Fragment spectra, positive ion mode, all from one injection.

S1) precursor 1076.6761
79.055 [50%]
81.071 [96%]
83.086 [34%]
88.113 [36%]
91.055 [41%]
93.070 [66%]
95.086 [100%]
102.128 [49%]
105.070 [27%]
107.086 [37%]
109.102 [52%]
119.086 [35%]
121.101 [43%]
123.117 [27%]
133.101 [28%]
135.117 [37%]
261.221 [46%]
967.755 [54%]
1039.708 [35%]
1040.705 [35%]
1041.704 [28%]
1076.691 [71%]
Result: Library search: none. No confident formula. Precursor loses HCl to 1040.705. Fragments with one fitting formula: 133.101 C10H13+, 123.117 C9H15+, 121.101 C9H13+, 119.086 C9H11+, 109.102 C8H13+, 107.086 C8H11+, 105.070 C8H9+, 102.128 C6H16N+, 95.086 C7H11+, 93.070 C7H9+, 91.055 C7H7+, 88.113 C5H14N+, 83.086 C6H11+, 81.071 C6H9+, 79.055 C6H7+. Observed at 854 s.

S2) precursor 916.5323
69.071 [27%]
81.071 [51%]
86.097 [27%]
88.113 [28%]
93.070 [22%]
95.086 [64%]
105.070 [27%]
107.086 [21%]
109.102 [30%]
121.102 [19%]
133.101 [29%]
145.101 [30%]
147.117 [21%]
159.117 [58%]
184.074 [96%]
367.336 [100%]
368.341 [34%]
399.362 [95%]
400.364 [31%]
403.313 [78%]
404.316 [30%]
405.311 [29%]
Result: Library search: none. No confident formula. Fragments with one fitting formula: 133.101 C10H13+, 121.102 C9H13+, 109.102 C8H13+, 107.086 C8H11+, 105.070 C8H9+, 95.086 C7H11+, 93.070 C7H9+, 88.113 C5H14N+, 86.097 C5H12N+, 81.071 C6H9+, 69.071 C5H9+. Observed at 860 s.

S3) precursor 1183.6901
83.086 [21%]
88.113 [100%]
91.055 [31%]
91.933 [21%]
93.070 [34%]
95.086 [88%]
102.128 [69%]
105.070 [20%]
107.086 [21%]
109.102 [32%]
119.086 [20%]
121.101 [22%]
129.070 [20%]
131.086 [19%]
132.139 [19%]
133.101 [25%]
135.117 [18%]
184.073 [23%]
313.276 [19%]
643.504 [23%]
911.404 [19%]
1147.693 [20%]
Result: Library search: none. No confident formula. Fragments with one fitting formula: 135.117 C10H15+, 133.101 C10H13+, 132.139 C7H18NO+, 131.086 C10H11+, 129.070 C10H9+, 121.101 C9H13+, 119.086 C9H11+, 109.102 C8H13+, 107.086 C8H11+, 105.070 C8H9+, 102.128 C6H16N+, 95.086 C7H11+, 93.070 C7H9+, 91.055 C7H7+, 88.113 C5H14N+, 83.086 C6H11+. Observed at 855 s.

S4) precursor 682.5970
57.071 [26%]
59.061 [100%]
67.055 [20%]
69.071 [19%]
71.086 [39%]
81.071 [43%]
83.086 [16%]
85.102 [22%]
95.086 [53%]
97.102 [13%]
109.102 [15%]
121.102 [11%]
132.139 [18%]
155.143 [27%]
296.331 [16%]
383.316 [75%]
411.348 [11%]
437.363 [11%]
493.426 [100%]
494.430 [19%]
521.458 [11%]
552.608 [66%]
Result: The ion is C41H80NO6+. Class: Glycerolipids. Observed at 874 s.
Assigned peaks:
- m/z 57.071 C4H9+
- m/z 67.055 C5H7+
- m/z 69.071 C5H9+
- m/z 71.086 C5H11+
- m/z 81.071 C6H9+
- m/z 83.086 C6H11+
- m/z 85.102 C6H13+
- m/z 95.086 C7H11+
- m/z 97.102 C7H13+
- m/z 109.102 C8H13+
- m/z 121.102 C9H13+
- m/z 155.143 C10H19O+
- m/z 296.331 C20H42N+
- m/z 383.316 C23H43O4+
- m/z 411.348 C25H47O4+
- m/z 437.363 C27H49O4+
- m/z 493.426 C31H57O4+
- m/z 521.458 C33H61O4+
- m/z 552.608 C37H78NO+

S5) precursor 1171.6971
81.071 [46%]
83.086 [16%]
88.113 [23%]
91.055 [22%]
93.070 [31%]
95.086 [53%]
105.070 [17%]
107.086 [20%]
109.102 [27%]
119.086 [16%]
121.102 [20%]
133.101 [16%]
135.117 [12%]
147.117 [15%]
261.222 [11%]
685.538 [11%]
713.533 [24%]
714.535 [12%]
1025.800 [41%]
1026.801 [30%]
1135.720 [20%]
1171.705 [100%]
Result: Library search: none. No confident formula. Precursor loses HCl to 1135.720. Fragments with one fitting formula: 135.117 C10H15+, 133.101 C10H13+, 121.102 C9H13+, 119.086 C9H11+, 109.102 C8H13+, 107.086 C8H11+, 105.070 C8H9+, 95.086 C7H11+, 93.070 C7H9+, 91.055 C7H7+, 88.113 C5H14N+, 83.086 C6H11+, 81.071 C6H9+. Observed at 859 s.

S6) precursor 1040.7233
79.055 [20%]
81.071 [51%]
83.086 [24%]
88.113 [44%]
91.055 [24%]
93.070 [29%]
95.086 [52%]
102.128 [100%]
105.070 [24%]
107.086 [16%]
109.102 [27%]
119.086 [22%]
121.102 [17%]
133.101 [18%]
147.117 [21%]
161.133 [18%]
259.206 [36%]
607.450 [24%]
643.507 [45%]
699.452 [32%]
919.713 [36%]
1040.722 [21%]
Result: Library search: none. No confident formula. Fragments with one fitting formula: 161.133 C12H17+, 133.101 C10H13+, 121.102 C9H13+, 119.086 C9H11+, 109.102 C8H13+, 107.086 C8H11+, 105.070 C8H9+, 102.128 C6H16N+, 95.086 C7H11+, 93.070 C7H9+, 91.055 C7H7+, 88.113 C5H14N+, 83.086 C6H11+, 81.071 C6H9+, 79.055 C6H7+. Observed at 898 s.

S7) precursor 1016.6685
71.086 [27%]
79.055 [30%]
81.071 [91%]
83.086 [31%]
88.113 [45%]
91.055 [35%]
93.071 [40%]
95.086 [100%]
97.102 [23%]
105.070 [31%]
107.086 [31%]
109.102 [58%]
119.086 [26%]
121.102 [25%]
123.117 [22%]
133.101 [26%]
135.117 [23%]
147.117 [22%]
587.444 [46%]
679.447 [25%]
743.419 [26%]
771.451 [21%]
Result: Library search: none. No confident formula. Fragments with one fitting formula: 135.117 C10H15+, 133.101 C10H13+, 121.102 C9H13+, 119.086 C9H11+, 109.102 C8H13+, 107.086 C8H11+, 105.070 C8H9+, 97.102 C7H13+, 95.086 C7H11+, 93.071 C7H9+, 91.055 C7H7+, 88.113 C5H14N+, 83.086 C6H11+, 81.071 C6H9+, 79.055 C6H7+, 71.086 C5H11+. Observed at 856 s.

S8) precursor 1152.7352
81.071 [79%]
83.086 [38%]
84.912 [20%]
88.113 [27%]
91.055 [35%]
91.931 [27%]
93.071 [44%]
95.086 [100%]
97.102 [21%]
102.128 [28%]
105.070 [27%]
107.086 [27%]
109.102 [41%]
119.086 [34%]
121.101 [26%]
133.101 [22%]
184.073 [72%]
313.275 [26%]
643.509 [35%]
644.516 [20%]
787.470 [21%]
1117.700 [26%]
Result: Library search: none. No confident formula. Precursor loses H2O + NH3 to 1117.700. Fragments with one fitting formula: 121.101 C9H13+, 119.086 C9H11+, 109.102 C8H13+, 107.086 C8H11+, 105.070 C8H9+, 102.128 C6H16N+, 97.102 C7H13+, 95.086 C7H11+, 93.071 C7H9+, 91.055 C7H7+, 88.113 C5H14N+, 83.086 C6H11+, 81.071 C6H9+. Observed at 856 s.

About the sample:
Species: Homo sapiens
Instrument: Q-Exactive
Preparation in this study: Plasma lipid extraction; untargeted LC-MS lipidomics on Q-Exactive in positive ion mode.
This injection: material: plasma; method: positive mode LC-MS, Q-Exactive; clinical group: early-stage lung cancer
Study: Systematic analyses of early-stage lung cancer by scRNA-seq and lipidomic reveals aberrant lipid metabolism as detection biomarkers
